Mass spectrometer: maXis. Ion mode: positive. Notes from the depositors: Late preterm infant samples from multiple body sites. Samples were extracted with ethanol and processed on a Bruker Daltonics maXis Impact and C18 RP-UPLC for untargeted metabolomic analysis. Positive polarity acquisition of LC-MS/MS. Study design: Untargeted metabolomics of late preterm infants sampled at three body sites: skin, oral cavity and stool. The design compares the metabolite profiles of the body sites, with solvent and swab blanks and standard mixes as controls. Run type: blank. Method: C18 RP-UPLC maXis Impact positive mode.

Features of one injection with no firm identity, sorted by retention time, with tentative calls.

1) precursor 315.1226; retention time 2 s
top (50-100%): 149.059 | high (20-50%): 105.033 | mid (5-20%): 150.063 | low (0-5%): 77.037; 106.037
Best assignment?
Tentatively Diethylene glycol dibenzoate, O=C(OCCOCCOC(=O)c1ccccc1)c1ccccc1 (C18H18O5, [M+H]+).
Chance of each structure for C18H18O5 [M+H]+: Diethylene glycol dibenzoate, O=C(OCCOCCOC(=O)c1ccccc1)c1ccccc1, p=0.56; none of these, p=0.44
Annotated peaks: m/z 105.033 C7H5O+; m/z 149.059 C9H9O2+

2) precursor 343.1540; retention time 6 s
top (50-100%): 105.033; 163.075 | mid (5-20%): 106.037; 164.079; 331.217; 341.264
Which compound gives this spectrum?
Tentatively Di(propylene glycol) dibenzoate, CC(COCC(C)OC(=O)c1ccccc1)OC(=O)c1ccccc1 (C20H22O5, [M+H]+). Class: Benzene and substituted derivatives.
Chance of each structure for C20H22O5 [M+H]+: Di(propylene glycol) dibenzoate, CC(COCC(C)OC(=O)c1ccccc1)OC(=O)c1ccccc1, p=0.61; 2-(2-benzoyloxypropoxy)propyl benzoate, CC(COC(=O)c1ccccc1)OCC(C)OC(=O)c1ccccc1, p=0.11; 3-(3-benzoyloxypropoxy)propyl benzoate, O=C(OCCCOCCCOC(=O)c1ccccc1)c1ccccc1, p=0.10; 2-(1-benzoyloxypropan-2-yloxy)propyl benzoate, CC(COC(=O)c1ccccc1)OC(C)COC(=O)c1ccccc1, p=0.09; none of these, p=0.09
Annotated peaks: m/z 105.033 C7H5O+; m/z 163.075 C10H11O2+

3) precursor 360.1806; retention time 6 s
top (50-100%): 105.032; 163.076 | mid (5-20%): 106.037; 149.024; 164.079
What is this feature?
Tentatively Di(propylene glycol) dibenzoate, CC(COCC(C)OC(=O)c1ccccc1)OC(=O)c1ccccc1 (C20H22O5, [M+NH4]+). Class: Benzene and substituted derivatives.
Chance of each structure for C20H22O5 [M+NH4]+: Di(propylene glycol) dibenzoate, CC(COCC(C)OC(=O)c1ccccc1)OC(=O)c1ccccc1, p=0.63; 2-(2-benzoyloxypropoxy)propyl benzoate, CC(COC(=O)c1ccccc1)OCC(C)OC(=O)c1ccccc1, p=0.14; 2-(1-benzoyloxypropan-2-yloxy)propyl benzoate, CC(COC(=O)c1ccccc1)OC(C)COC(=O)c1ccccc1, p=0.06; 3-(3-benzoyloxypropoxy)propyl benzoate, O=C(OCCCOCCCOC(=O)c1ccccc1)c1ccccc1, p=0.04; none of these, p=0.13
Annotated peaks: m/z 105.032 C7H5O+; m/z 149.024 C8H5O3+; m/z 163.076 C10H11O2+

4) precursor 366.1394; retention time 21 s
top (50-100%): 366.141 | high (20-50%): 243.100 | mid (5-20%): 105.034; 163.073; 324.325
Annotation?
Ion formula C14H24NO10+; adduct and structure open. This scan alone may not settle the call.

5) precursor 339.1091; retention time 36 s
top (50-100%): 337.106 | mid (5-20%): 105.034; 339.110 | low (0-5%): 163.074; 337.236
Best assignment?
[M+Na]+ of C18H18O5; a weak lead is Diethylene glycol dibenzoate, O=C(OCCOCCOC(=O)c1ccccc1)c1ccccc1 or something close to it. The selected precursor is its M+2 isotope peak.

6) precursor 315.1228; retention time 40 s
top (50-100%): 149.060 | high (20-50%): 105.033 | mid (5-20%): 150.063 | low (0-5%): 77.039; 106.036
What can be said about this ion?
Tentatively Diethylene glycol dibenzoate, O=C(OCCOCCOC(=O)c1ccccc1)c1ccccc1 (C18H18O5, [M+H]+).
Chance of each structure for C18H18O5 [M+H]+: Diethylene glycol dibenzoate, O=C(OCCOCCOC(=O)c1ccccc1)c1ccccc1, p=0.56; none of these, p=0.44
Annotated peaks: m/z 105.033 C7H5O+; m/z 149.060 C9H9O2+

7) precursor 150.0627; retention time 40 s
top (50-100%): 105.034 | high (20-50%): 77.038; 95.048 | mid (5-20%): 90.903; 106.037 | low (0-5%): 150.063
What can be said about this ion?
Ion formula C9H9O2+; adduct and structure open. The selected precursor is its M+1 isotope peak.

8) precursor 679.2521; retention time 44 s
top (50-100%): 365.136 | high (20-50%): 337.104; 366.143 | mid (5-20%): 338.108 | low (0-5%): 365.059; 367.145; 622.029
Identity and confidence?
Formula candidates: C40H39O10+ (94% of fragment height). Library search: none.

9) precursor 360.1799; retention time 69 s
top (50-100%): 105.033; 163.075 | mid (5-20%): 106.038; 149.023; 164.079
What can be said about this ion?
Tentatively Di(propylene glycol) dibenzoate, CC(COCC(C)OC(=O)c1ccccc1)OC(=O)c1ccccc1 (C20H22O5, [M+NH4]+). Class: Benzene and substituted derivatives.
Chance of each structure for C20H22O5 [M+NH4]+: Di(propylene glycol) dibenzoate, CC(COCC(C)OC(=O)c1ccccc1)OC(=O)c1ccccc1, p=0.63; 2-(2-benzoyloxypropoxy)propyl benzoate, CC(COC(=O)c1ccccc1)OCC(C)OC(=O)c1ccccc1, p=0.14; 2-(1-benzoyloxypropan-2-yloxy)propyl benzoate, CC(COC(=O)c1ccccc1)OC(C)COC(=O)c1ccccc1, p=0.06; 3-(3-benzoyloxypropoxy)propyl benzoate, O=C(OCCCOCCCOC(=O)c1ccccc1)c1ccccc1, p=0.04; none of these, p=0.13
Annotated peaks: m/z 105.033 C7H5O+; m/z 149.023 C8H5O3+; m/z 163.075 C10H11O2+

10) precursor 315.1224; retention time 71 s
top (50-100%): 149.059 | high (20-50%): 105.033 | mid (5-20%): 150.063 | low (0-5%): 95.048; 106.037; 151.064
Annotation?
Tentatively Diethylene glycol dibenzoate, O=C(OCCOCCOC(=O)c1ccccc1)c1ccccc1 (C18H18O5, [M+H]+).
Chance of each structure for C18H18O5 [M+H]+: Diethylene glycol dibenzoate, O=C(OCCOCCOC(=O)c1ccccc1)c1ccccc1, p=0.56; none of these, p=0.44
Annotated peaks: m/z 105.033 C7H5O+; m/z 149.059 C9H9O2+

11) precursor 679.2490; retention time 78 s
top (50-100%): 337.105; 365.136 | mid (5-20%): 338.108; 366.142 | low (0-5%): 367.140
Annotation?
Formula candidates: C29H43O18+ (100% of fragment height). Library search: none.

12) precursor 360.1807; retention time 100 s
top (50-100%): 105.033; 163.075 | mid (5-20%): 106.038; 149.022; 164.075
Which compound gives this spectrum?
Tentatively Di(propylene glycol) dibenzoate, CC(COCC(C)OC(=O)c1ccccc1)OC(=O)c1ccccc1 (C20H22O5, [M+NH4]+). Class: Benzene and substituted derivatives.
Chance of each structure for C20H22O5 [M+NH4]+: Di(propylene glycol) dibenzoate, CC(COCC(C)OC(=O)c1ccccc1)OC(=O)c1ccccc1, p=0.63; 2-(2-benzoyloxypropoxy)propyl benzoate, CC(COC(=O)c1ccccc1)OCC(C)OC(=O)c1ccccc1, p=0.14; 2-(1-benzoyloxypropan-2-yloxy)propyl benzoate, CC(COC(=O)c1ccccc1)OC(C)COC(=O)c1ccccc1, p=0.06; 3-(3-benzoyloxypropoxy)propyl benzoate, O=C(OCCCOCCCOC(=O)c1ccccc1)c1ccccc1, p=0.04; none of these, p=0.13
Annotated peaks: m/z 105.033 C7H5O+; m/z 149.022 C8H5O3+; m/z 163.075 C10H11O2+

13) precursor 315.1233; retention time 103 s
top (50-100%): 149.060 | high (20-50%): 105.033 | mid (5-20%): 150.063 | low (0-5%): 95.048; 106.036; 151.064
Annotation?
Tentatively Diethylene glycol dibenzoate, O=C(OCCOCCOC(=O)c1ccccc1)c1ccccc1 (C18H18O5, [M+H]+).
Chance of each structure for C18H18O5 [M+H]+: Diethylene glycol dibenzoate, O=C(OCCOCCOC(=O)c1ccccc1)c1ccccc1, p=0.56; none of these, p=0.44
Annotated peaks: m/z 105.033 C7H5O+; m/z 149.060 C9H9O2+

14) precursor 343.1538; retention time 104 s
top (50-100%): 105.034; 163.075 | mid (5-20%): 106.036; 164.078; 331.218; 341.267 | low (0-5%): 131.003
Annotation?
Tentatively Di(propylene glycol) dibenzoate, CC(COCC(C)OC(=O)c1ccccc1)OC(=O)c1ccccc1 (C20H22O5, [M+H]+). Class: Benzene and substituted derivatives.
Chance of each structure for C20H22O5 [M+H]+: Di(propylene glycol) dibenzoate, CC(COCC(C)OC(=O)c1ccccc1)OC(=O)c1ccccc1, p=0.60; 2-(2-benzoyloxypropoxy)propyl benzoate, CC(COC(=O)c1ccccc1)OCC(C)OC(=O)c1ccccc1, p=0.11; 3-(3-benzoyloxypropoxy)propyl benzoate, O=C(OCCCOCCCOC(=O)c1ccccc1)c1ccccc1, p=0.10; 2-(1-benzoyloxypropan-2-yloxy)propyl benzoate, CC(COC(=O)c1ccccc1)OC(C)COC(=O)c1ccccc1, p=0.09; none of these, p=0.10
Annotated peaks: m/z 105.034 C7H5O+; m/z 163.075 C10H11O2+

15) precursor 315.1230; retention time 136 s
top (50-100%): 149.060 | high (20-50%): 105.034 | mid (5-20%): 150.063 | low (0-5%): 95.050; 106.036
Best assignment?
Tentatively Diethylene glycol dibenzoate, O=C(OCCOCCOC(=O)c1ccccc1)c1ccccc1 (C18H18O5, [M+H]+).
Chance of each structure for C18H18O5 [M+H]+: Diethylene glycol dibenzoate, O=C(OCCOCCOC(=O)c1ccccc1)c1ccccc1, p=0.56; none of these, p=0.44
Annotated peaks: m/z 105.034 C7H5O+; m/z 149.060 C9H9O2+
